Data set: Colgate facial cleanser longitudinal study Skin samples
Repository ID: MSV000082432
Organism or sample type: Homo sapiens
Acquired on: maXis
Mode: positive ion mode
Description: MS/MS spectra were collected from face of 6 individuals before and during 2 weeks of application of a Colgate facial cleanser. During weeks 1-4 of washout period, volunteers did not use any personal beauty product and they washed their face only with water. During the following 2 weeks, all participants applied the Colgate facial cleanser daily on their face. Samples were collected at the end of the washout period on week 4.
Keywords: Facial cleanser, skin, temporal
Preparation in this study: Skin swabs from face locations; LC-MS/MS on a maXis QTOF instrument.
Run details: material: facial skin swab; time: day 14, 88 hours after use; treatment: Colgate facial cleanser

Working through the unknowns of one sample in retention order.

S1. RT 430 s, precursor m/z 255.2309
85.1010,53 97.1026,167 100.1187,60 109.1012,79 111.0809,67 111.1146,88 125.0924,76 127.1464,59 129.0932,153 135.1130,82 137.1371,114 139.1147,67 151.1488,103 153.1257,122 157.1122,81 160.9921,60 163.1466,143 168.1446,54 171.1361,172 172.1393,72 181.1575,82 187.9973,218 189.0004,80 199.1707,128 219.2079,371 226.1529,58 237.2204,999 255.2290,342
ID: Composition C16H31O2+; not identified further.

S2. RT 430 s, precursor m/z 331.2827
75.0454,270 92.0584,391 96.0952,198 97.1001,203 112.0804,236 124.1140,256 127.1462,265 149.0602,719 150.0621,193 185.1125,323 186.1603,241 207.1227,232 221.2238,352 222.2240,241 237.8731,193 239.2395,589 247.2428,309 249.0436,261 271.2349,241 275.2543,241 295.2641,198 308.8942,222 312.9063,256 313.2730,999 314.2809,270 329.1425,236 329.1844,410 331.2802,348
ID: Ion formula probably C19H39O4+. Much of the strong signal is not assigned to this ion.

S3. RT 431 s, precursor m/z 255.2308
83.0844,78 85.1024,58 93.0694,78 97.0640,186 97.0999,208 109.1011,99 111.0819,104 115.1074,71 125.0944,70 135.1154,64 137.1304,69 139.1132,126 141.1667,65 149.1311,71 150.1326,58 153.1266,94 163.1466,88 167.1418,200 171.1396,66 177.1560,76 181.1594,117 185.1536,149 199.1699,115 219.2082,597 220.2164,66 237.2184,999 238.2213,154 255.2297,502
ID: Composition C16H31O2+; not identified further. A better scan would help confirm this.

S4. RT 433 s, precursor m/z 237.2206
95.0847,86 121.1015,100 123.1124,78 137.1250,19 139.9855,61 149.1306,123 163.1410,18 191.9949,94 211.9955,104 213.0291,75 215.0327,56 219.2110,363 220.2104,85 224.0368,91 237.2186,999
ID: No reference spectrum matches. No confident formula. Losses from the precursor: H2O to 219.2110. By mass alone: 121.1015 C9H13+.

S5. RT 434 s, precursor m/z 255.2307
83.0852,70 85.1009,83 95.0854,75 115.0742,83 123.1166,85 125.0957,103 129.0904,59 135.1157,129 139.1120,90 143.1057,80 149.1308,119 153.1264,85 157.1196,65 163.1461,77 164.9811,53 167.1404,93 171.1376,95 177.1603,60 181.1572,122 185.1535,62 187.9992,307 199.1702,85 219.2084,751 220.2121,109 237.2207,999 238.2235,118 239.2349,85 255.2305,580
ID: C16H31O2+; most likely C16H30O2 as [M+H]+. No structure assigned.

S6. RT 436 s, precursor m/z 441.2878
89.0578,46 133.0859,54 [C6H13O3+] 151.0966,481 [C6H15O4+] 361.3292,999 [C21H45O4+ loss of SO3] 362.3327,163 363.3348,43
ID: [M+H]+ of C21H44O7S; a weak lead is 2-[2-(2-pentadecoxyethoxy)ethoxy]ethyl hydrogen sulfate, CCCCCCCCCCCCCCCOCCOCCOCCOS(=O)(=O)O or something close to it. Likely class: Organic sulfuric acids and derivatives. (p = 0.62).
Structure candidates for C21H44O7S [M+H]+, most likely first: 2-[2-(2-pentadecoxyethoxy)ethoxy]ethyl hydrogen sulfate, CCCCCCCCCCCCCCCOCCOCCOCCOS(=O)(=O)O, p=62%; other, p=38%

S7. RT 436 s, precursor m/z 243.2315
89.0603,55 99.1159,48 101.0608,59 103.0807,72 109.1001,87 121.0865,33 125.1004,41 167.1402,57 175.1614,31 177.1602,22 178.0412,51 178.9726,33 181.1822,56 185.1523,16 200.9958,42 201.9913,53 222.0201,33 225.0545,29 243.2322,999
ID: Ion formula probably C15H31O2+.

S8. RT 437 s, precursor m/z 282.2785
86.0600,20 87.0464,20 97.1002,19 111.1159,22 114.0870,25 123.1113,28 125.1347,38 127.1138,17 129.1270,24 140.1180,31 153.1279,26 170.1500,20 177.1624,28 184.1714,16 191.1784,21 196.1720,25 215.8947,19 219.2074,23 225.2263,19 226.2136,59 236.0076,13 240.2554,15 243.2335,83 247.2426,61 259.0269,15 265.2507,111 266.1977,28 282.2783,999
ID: Tentatively the lipid FA 18:1 amide (C18H35NO, [M+H]+).

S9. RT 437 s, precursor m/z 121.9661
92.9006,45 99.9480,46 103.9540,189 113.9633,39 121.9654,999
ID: Likely inorganic or metal-containing ion. (p = 0.80)

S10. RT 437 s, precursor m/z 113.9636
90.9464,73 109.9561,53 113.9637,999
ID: Likely inorganic or metal-containing ion. A better scan would help confirm this. (p = 0.66)

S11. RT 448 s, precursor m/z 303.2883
85.1020,41 [C6H13+] 89.0606,133 107.0698,999 [C4H11O3+] 108.0754,65 303.2914,176 [precursor]
ID: [M+H]+ of C18H38O3; a weak lead is 2-(2-tetradecoxyethoxy)ethanol, CCCCCCCCCCCCCCOCCOCCO or something close to it. (p = 0.52).
Structure candidates for C18H38O3 [M+H]+, most likely first: 2-(2-tetradecoxyethoxy)ethanol, CCCCCCCCCCCCCCOCCOCCO, p=52%; other, p=48%

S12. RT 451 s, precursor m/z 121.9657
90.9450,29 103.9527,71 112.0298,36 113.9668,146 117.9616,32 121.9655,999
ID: Likely iron adduct ion: FeC2H5NNa+. A better scan would help confirm this. (p = 0.84)

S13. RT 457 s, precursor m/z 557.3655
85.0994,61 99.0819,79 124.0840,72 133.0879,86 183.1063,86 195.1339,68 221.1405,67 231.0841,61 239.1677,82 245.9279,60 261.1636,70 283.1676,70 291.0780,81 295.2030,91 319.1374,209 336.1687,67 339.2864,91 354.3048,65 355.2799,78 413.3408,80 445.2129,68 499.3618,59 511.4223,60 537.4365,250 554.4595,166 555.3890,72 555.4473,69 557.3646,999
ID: Composition C28H54NaO9+; not identified further. A better scan would help confirm this.

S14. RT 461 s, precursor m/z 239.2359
81.0711,425 83.0859,737 [C6H11+] 85.1030,216 95.0854,902 [C7H11+] 96.0896,177 97.0990,299 109.1016,729 [C8H13+] 111.1182,151 123.1136,192 127.1414,61 137.1384,78 154.9892,117 155.1736,102 165.1703,158 169.1978,95 221.2235,151 222.2331,131 237.1472,49 239.2355,999 [precursor]
ID: C16H31O+; most likely C16H32O2 as [M+H-H2O]+. No structure assigned. A better scan would help confirm this. (p = 0.85).
Structure candidates for C16H32O2 [M+H-H2O]+, most likely first: Palmitic acid, CCCCCCCCCCCCCCCC(=O)O, p=42%; 2,3-dimethyltetradecanoic acid, CCCCCCCCCCCC(C)C(C)C(=O)O, p=3%; other, p=55%

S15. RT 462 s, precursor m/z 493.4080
89.0595,150 97.1004,53 [C7H13+] 111.1147,22 113.1297,29 117.0927,65 125.1303,26 133.0859,451 135.0998,22 141.1603,24 177.1120,244 195.1160,21 211.2397,30 221.1387,101 239.1452,71 255.2641,42 283.1718,500 284.1759,75 299.2907,259 300.2913,41 343.3194,67 [C21H43O3+] 405.3416,25 449.3697,34 493.4048,999 [precursor]
ID: Ion formula probably C27H57O7+. A better scan would help confirm this. (p = 0.76).
Structure candidates for C27H56O7 [M+H]+, most likely first: CCCCCCCCCCCCCCCOCCOCCOCCOCCOCCOCCO, p=13%; other, p=87%

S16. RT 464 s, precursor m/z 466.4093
133.0875,56 177.1145,80 239.1500,247 [C10H23O6+] 405.3588,64 [C23H49O5+ loss of C2H7NO] 449.3830,999 [C25H53O6+ loss of NH3] 450.3843,363 466.4105,210 [precursor]
ID: [M+NH4]+ of C25H52O6; a weak lead is CCCCCCCCCCCCCCCOCCOCCOCCOCCOCCO or something close to it. (p = 0.58).
Structure candidates for C25H52O6 [M+NH4]+, most likely first: CCCCCCCCCCCCCCCOCCOCCOCCOCCOCCO, p=58%; other, p=42%

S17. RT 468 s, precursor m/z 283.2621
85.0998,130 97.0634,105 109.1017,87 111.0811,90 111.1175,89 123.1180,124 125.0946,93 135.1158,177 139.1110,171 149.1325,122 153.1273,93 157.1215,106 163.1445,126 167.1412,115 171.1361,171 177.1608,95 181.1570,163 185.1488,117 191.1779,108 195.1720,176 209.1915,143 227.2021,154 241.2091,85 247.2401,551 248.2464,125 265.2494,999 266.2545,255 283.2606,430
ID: Composition C18H35O2+; not identified further. A better scan would help confirm this.

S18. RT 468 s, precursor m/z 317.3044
89.0590,358 107.0704,999 [C4H11O3+] 113.1300,55 155.1779,48 [C11H23+] 212.2459,44 299.2556,42 317.3017,131 [precursor]
ID: Ion formula probably C19H41O3+. A better scan would help confirm this. (p = 0.71).
Structure candidates for C19H40O3 [M+H]+, most likely first: 2-methoxy-3-pentadecoxypropan-1-ol, CCCCCCCCCCCCCCCOCC(CO)OC, p=9%; 2-(2-pentadecoxyethoxy)ethanol, CCCCCCCCCCCCCCCOCCOCCO, p=5%; other, p=86%

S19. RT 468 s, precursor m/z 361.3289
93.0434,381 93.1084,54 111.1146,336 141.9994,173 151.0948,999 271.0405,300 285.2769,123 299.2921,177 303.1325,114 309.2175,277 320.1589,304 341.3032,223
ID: Ion formula probably C21H45O4+. A better scan would help confirm this. Much of the strong signal is not assigned to this ion.
